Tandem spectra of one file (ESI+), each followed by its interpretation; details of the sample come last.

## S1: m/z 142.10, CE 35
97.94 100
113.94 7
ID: Ion formula probably C6H12N3O+. A better scan would help confirm this. Eluted at 15.9 min.

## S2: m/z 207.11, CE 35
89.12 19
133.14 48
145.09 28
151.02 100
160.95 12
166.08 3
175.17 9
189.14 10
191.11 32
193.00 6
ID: Ion formula probably C11H15N2O2+. Another ion of the same compound would help confirm this. Eluted at 15.1 min.

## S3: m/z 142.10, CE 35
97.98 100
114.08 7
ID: Composition C6H12N3O+; not identified further. A better scan would help confirm this. Eluted at 15.5 min.

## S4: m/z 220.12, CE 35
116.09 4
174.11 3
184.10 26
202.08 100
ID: Composition C9H18NO5+; not identified further. A better scan would help confirm this. Eluted at 15.2 min.

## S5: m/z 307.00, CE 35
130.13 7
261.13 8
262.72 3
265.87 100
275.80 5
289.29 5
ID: Likely inorganic or metal-containing ion. A better scan would help confirm this. Eluted at 16.0 min.

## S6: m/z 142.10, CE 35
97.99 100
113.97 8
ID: Composition C6H12N3O+; not identified further. A better scan would help confirm this. Eluted at 15.4 min.

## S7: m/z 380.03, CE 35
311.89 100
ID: Likely inorganic or metal-containing ion. Eluted at 15.2 min.

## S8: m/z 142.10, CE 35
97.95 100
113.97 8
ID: Ion formula probably C6H12N3O+. A better scan would help confirm this. Eluted at 16.0 min.

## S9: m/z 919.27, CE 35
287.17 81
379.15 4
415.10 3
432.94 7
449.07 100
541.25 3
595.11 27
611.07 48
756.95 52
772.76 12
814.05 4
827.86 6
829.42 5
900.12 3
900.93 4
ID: Ion formula probably C39H51O25+. A better scan would help confirm this. Eluted at 15.9 min.
Possible structures for C39H50O25 [M+H]+ (probability): 13% CC1OC(OCC2OC(Oc3c(-c4ccc(O)cc4)oc4cc(OC5OC(CO)C(O)C(O)C5O)cc(O)c4c3=O)C(O)C(OC3OC(CO)C(O)C(O)C3O)C2O)C(O)C(O)C1O | 5% CC1OC(OCC2OC(OC3C(Oc4c(-c5ccc(O)c(O)c5)oc5cc(OC6OC(C)C(O)C(O)C6O)cc(O)c5c4=O)OC(CO)C(O)C3O)C(O)C(O)C2O)C(O)C(O)C1O | 3% CC1OC(OCC2OC(Oc3c(-c4ccc(O)cc4)oc4cc(OC5OC(CO)C(O)C(O)C5O)cc(O)c4c3=O)C(O)C(O)C2OC2OC(CO)C(O)C(O)C2O)C(O)C(O)C1O | 79% none of these

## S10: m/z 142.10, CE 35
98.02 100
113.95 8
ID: Ion formula probably C6H12N3O+. A better scan would help confirm this. Eluted at 15.2 min.

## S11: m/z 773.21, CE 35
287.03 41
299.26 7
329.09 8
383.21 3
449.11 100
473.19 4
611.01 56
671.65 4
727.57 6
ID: Ion formula probably C33H41O21+. Eluted at 16.2 min.

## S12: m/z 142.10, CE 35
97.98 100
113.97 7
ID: Composition C6H12N3O+; not identified further. A better scan would help confirm this. Eluted at 15.4 min.

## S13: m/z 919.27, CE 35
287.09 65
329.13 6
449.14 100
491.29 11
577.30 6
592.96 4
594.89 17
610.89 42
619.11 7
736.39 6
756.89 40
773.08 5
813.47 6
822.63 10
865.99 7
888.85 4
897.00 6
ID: Ion formula probably C39H51O25+. A better scan would help confirm this. Eluted at 15.9 min.
Possible structures for C39H50O25 [M+H]+ (probability): 13% CC1OC(OCC2OC(Oc3c(-c4ccc(O)cc4)oc4cc(OC5OC(CO)C(O)C(O)C5O)cc(O)c4c3=O)C(O)C(OC3OC(CO)C(O)C(O)C3O)C2O)C(O)C(O)C1O | 5% CC1OC(OCC2OC(OC3C(Oc4c(-c5ccc(O)c(O)c5)oc5cc(OC6OC(C)C(O)C(O)C6O)cc(O)c5c4=O)OC(CO)C(O)C3O)C(O)C(O)C2O)C(O)C(O)C1O | 3% CC1OC(OCC2OC(Oc3c(-c4ccc(O)cc4)oc4cc(OC5OC(CO)C(O)C(O)C5O)cc(O)c4c3=O)C(O)C(O)C2OC2OC(CO)C(O)C(O)C2O)C(O)C(O)C1O | 79% none of these

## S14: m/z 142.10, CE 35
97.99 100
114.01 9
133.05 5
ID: Composition C6H12N3O+; not identified further. A better scan would help confirm this. Eluted at 15.3 min.

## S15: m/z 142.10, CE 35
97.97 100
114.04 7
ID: Ion formula probably C6H12N3O+. A better scan would help confirm this. Eluted at 15.1 min.

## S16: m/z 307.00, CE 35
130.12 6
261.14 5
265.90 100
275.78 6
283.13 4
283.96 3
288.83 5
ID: Likely inorganic or metal-containing ion. Eluted at 15.1 min.

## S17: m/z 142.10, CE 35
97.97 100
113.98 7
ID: Ion formula probably C6H12N3O+. A better scan would help confirm this. Eluted at 16.0 min.

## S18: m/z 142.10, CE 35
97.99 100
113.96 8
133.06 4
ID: Composition C6H12N3O+; not identified further. A better scan would help confirm this. Eluted at 15.2 min.

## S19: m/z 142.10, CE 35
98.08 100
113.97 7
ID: Composition C6H12N3O+; not identified further. A better scan would help confirm this. Eluted at 15.5 min.

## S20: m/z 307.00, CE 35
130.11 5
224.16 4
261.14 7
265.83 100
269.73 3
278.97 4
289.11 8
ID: Likely inorganic or metal-containing ion. A better scan would help confirm this. Eluted at 16.1 min.

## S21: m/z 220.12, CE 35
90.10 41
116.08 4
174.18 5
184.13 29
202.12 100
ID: Composition C9H18NO5+; not identified further. A better scan would help confirm this. Eluted at 15.3 min.

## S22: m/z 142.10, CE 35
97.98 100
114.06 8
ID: Ion formula probably C6H12N3O+. A better scan would help confirm this. Eluted at 15.1 min.

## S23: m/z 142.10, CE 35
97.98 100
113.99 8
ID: Composition C6H12N3O+; not identified further. A better scan would help confirm this. Eluted at 15.3 min.

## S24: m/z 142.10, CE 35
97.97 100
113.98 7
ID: Composition C6H12N3O+; not identified further. A better scan would help confirm this. Eluted at 15.5 min.

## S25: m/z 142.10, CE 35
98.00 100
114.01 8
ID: Ion formula probably C6H12N3O+. A better scan would help confirm this. Eluted at 16.1 min.

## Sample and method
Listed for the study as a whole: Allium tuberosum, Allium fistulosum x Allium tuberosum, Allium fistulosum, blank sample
Acquired on: LTQ-FT (Thermo Fisher Scientific)
Sample metadata: cultivar: Kinumidori; tissue: leaf; organism: Allium tuberosum
Data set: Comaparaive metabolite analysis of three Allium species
